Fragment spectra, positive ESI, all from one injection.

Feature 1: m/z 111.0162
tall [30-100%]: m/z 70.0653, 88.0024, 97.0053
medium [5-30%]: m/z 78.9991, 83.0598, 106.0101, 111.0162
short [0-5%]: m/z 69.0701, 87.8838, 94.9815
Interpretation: Unassigned. Retention 25.6 min.

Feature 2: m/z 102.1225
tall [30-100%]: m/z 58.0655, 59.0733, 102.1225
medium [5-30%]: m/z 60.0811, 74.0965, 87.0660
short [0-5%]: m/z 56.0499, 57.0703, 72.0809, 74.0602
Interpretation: Unknown. Retention 25.6 min.

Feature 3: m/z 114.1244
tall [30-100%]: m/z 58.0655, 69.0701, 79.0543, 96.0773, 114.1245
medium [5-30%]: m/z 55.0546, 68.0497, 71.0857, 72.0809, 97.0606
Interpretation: Unassigned. Retention 25.4 min.

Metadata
Sample origin: Caenorhabditis elegans
MS platform: Q Exactive HF
Sample metadata: material: spent medium (exo-metabolome); genotype: cest-33 mutant; method: positive ion mode
Dataset: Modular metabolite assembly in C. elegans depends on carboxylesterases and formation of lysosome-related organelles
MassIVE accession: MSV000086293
